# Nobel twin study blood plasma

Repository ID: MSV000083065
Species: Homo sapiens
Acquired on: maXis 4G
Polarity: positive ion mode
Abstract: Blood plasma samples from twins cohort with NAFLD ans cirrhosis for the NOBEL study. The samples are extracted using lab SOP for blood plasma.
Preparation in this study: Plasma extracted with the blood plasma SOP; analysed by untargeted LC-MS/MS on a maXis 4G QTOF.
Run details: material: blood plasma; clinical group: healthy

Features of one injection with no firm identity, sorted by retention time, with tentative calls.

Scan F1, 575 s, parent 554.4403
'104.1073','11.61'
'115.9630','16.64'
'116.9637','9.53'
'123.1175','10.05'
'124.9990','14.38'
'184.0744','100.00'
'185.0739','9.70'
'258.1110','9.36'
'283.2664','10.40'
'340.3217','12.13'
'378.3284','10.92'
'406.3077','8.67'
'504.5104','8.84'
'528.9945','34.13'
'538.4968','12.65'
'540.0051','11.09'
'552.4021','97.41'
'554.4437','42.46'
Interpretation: By mass alone: 123.1175 C9H15+, 104.1073 C5H14NO+. No formula scored well. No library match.

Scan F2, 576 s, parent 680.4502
'86.0962','3.89'
'125.0008','8.05' C2H6O4P+
'154.9642','3.10'
'166.9600','2.51'
'184.0735','100.00' C5H15NO4P+
'185.0778','5.35'
'195.0997','2.31'
'225.0773','3.50'
'252.9765','2.57'
'326.1295','2.38'
'386.7271','2.31'
'467.1948','2.51'
'506.6642','2.24'
'550.3365','2.24'
'631.0453','2.64'
'677.4513','9.44'
'678.4504','6.67'
'680.4513','34.72' C34H67NO10P+ precursor
Interpretation: Likely formula C34H66NO10P ([M+H]+, ion C34H67NO10P+). A better scan would help confirm this.

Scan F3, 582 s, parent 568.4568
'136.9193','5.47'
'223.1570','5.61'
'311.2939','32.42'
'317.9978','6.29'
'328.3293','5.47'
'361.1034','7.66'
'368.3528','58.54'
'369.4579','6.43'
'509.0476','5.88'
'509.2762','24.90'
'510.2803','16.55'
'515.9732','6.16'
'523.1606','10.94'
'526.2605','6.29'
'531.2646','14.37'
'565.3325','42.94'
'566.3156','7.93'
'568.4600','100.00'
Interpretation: Tentative composition C33H62NO6+. A better scan would help confirm this.

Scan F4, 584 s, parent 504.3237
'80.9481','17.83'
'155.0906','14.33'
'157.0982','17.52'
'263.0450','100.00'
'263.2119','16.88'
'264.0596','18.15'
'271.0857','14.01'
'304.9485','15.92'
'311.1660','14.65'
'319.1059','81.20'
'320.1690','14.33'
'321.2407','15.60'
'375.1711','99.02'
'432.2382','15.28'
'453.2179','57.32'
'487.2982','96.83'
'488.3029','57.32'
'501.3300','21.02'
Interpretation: Tentative composition C31H42N3O3+. A better scan would help confirm this.

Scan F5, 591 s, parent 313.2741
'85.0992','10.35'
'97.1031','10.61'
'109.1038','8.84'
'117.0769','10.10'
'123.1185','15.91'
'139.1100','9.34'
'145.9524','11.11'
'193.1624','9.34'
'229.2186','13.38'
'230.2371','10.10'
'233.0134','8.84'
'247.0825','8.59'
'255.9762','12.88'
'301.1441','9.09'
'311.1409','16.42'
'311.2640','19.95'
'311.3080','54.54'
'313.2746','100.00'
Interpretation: Tentative composition C19H37O3+. A better scan would help confirm this. Much of the strong signal is not assigned to this ion.

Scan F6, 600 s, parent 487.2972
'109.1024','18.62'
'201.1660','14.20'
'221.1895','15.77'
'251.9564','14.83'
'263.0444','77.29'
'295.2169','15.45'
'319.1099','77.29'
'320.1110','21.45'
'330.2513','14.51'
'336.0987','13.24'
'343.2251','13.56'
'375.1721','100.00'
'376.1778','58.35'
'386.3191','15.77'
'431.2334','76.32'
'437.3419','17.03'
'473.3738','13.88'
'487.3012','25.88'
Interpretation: Likely formula C29H43O4P ([M+H]+, ion C29H44O4P+).

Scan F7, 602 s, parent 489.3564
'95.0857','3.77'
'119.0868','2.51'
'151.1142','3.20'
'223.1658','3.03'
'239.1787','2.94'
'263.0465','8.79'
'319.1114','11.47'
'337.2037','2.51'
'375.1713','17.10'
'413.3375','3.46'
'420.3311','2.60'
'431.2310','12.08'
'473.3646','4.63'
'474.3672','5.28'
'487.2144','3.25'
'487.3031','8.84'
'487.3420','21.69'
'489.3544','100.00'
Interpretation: Tentative composition C28H50NaO5+. A better scan would help confirm this.

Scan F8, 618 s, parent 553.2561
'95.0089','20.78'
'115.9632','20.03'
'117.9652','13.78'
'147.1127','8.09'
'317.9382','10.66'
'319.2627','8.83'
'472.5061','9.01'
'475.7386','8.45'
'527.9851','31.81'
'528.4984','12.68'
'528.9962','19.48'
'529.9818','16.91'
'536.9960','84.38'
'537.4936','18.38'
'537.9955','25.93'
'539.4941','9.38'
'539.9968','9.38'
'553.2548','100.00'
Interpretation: By mass alone: 147.1127 C6H15N2O2+. No formula scored well. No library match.

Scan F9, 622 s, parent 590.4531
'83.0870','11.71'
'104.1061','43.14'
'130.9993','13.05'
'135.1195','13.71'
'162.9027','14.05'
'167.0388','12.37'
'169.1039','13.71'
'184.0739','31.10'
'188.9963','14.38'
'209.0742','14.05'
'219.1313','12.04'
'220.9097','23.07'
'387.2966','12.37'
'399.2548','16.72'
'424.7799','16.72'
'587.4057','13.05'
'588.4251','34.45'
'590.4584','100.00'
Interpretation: Composition C32H65NO6P+; not identified further. A better scan would help confirm this.

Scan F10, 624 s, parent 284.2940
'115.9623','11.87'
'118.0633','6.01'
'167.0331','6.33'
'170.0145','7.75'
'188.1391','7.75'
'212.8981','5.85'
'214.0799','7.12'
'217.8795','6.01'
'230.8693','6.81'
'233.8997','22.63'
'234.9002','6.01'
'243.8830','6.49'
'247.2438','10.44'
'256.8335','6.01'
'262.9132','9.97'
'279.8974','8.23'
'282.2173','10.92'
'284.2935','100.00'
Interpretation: Tentative composition C18H38NO+. A better scan would help confirm this.

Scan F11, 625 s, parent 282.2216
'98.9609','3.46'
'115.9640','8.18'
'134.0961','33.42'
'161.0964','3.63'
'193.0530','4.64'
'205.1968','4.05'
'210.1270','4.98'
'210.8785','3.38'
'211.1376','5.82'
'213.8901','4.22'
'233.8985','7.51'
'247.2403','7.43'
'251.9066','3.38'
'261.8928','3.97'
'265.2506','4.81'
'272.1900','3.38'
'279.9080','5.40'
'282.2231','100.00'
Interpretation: [M+H]+ of C20H27N; a weak lead is DBDPA, CC(C)(C)c1ccc(Nc2ccc(C(C)(C)C)cc2)cc1 or something close to it.

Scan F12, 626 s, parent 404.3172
'109.0991','9.41'
'120.0813','100.00' C8H10N+
'121.1006','10.28' C9H13+
'123.0402','9.19'
'125.0956','8.97' C8H13O+
'166.0862','91.46' C9H12NO2+
'175.0317','7.22'
'184.0705','11.60'
'204.0305','8.97'
'209.1499','10.28'
'217.1887','9.63'
'235.0645','8.53'
'305.8030','8.75'
'309.2809','10.72'
'331.1752','7.44'
'345.1531','8.09'
'382.9709','8.31'
'397.8483','15.54'
Interpretation: Likely Phe-C16:0, CCCCCCCCCCCCCCCC(=O)NC(Cc1ccccc1)C(=O)O or a close isomer (C25H41NO3, [M+H]+). Likely class: Carboxylic acids and derivatives.
Structure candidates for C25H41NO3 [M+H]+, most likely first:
- Phe-C16:0, CCCCCCCCCCCCCCCC(=O)NC(Cc1ccccc1)C(=O)O, p=0.43
- none of these, p=0.57

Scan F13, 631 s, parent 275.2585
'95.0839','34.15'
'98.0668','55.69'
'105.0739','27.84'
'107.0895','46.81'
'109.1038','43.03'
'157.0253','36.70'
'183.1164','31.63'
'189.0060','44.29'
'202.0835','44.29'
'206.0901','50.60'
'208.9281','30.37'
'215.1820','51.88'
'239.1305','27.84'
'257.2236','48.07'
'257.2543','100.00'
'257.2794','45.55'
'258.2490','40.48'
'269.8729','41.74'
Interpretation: Tentative composition C16H35O3+. A better scan would help confirm this. Much of the strong signal is not assigned to this ion.

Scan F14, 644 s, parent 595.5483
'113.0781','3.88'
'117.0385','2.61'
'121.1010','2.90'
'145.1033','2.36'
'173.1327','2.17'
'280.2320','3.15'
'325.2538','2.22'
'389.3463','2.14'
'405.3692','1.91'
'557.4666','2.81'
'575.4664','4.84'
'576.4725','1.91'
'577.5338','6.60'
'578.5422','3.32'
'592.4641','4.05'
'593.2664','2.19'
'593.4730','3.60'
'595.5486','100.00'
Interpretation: By mass alone: 173.1327 C13H17+, 121.1010 C9H13+. No formula scored well. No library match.

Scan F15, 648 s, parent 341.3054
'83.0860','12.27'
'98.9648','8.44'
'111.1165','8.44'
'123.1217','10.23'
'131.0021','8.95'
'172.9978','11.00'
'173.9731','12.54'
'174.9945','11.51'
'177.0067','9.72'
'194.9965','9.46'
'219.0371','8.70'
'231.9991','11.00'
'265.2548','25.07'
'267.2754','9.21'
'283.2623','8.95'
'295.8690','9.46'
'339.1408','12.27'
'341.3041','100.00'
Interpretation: Tentative composition C21H41O3+.

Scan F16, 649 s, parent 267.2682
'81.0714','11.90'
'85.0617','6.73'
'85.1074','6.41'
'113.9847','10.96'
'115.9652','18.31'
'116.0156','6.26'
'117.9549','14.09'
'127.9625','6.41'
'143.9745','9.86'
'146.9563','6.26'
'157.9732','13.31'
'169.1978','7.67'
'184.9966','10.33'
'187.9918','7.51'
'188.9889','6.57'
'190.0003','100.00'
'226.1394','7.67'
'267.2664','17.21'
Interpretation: Tentative composition C18H35O+. A better scan would help confirm this. Much of the strong signal is not assigned to this ion.

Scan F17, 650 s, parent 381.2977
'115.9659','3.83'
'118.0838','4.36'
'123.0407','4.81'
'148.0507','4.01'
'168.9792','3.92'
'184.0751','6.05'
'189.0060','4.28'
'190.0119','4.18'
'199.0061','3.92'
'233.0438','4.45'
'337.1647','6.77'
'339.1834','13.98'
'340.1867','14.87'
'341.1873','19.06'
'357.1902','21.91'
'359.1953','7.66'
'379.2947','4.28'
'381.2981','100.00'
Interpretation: Composition C21H42NaO4+; not identified further. This ion alone may not settle the call.

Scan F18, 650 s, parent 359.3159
'79.0205','5.76'
'81.0692','6.59' C6H9+
'83.0849','11.24' C6H11+
'85.1021','7.61' C6H13+
'95.0857','12.44' C7H11+
'97.1009','4.55' C7H13+
'109.1005','16.89' C8H13+
'111.1150','8.82'
'113.1318','6.04' C8H17+
'123.1159','5.94'
'137.1354','9.75'
'151.1452','4.55'
'184.0775','6.41'
'267.2704','72.80'
'268.2716','13.93'
'341.3042','100.00' C21H41O3+ (H2O lost)
'342.2531','6.41'
'342.3105','14.21'
Interpretation: Tentatively the lipid MG 18:0 (C21H42O4, [M+H]+). A better scan would help confirm this.

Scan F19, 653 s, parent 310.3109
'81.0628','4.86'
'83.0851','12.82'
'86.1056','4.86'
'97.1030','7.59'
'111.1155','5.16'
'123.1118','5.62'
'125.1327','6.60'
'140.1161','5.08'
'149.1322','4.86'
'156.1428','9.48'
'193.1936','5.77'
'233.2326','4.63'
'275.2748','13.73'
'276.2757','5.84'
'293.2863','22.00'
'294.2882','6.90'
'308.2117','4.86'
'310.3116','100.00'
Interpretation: Composition C20H40NO+; not identified further.

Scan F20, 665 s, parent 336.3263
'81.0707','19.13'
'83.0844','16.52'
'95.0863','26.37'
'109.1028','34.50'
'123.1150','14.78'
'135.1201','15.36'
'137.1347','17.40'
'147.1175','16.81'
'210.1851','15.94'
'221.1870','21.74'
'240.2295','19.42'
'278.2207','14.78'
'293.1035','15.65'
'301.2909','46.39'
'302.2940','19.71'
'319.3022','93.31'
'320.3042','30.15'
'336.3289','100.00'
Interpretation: No formula scored well. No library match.

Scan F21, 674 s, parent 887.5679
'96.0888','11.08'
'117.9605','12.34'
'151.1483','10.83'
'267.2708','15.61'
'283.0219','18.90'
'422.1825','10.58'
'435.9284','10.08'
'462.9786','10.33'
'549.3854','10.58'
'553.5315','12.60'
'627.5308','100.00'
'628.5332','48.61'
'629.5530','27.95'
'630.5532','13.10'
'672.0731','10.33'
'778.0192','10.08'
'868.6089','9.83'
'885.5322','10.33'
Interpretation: Tentative composition C47H84O13P+. A better scan would help confirm this.

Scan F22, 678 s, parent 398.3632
'86.0972','52.00' C5H12N+
'115.9670','10.18'
'132.1019','100.00' C6H14NO2+
'134.9739','5.09'
'141.0026','5.36'
'168.0661','5.64'
'179.0733','6.33'
'188.0317','5.50'
'201.0778','4.54'
'213.0714','4.82'
'295.2498','5.78'
'354.3815','6.05'
'357.9879','5.91'
'363.2907','4.68'
'379.3139','7.84'
'380.3500','16.24'
'381.3498','6.05'
'396.3207','5.64'
Interpretation: Likely formula C24H47NO3 ([M+H]+, ion C24H48NO3+).
Structure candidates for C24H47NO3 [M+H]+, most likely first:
- 3-methyl-2-(octadecanoylamino)pentanoic acid, CCCCCCCCCCCCCCCCCC(=O)NC(C(=O)O)C(C)CC, p=0.07
- 4-methyl-2-(octadecanoylamino)pentanoic acid, CCCCCCCCCCCCCCCCCC(=O)NC(CC(C)C)C(=O)O, p=0.04
- none of these, p=0.89

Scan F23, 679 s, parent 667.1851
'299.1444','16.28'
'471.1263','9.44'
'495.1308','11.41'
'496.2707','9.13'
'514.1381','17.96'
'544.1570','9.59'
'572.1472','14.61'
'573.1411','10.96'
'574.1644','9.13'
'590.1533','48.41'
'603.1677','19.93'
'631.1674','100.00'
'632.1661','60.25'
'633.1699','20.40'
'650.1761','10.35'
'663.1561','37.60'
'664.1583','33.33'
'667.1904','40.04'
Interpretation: Tentative composition C28H36NaO17+. A better scan would help confirm this.

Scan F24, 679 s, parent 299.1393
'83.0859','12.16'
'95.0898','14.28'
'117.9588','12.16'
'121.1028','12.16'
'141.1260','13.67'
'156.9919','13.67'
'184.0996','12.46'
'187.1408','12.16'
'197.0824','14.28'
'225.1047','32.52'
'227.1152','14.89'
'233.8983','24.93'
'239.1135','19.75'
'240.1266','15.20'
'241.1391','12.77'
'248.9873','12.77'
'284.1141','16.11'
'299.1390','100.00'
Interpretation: Tentative composition C17H19N2O3+. A better scan would help confirm this. Much of the strong signal is not assigned to this ion.

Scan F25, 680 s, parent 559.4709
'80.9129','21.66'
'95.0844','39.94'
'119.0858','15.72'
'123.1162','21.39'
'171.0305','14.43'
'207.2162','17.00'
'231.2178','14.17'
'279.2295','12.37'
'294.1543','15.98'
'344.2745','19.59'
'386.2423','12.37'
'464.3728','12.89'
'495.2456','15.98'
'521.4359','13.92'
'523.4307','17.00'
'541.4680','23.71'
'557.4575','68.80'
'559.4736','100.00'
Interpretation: Composition C36H63O4+; not identified further. A better scan would help confirm this.
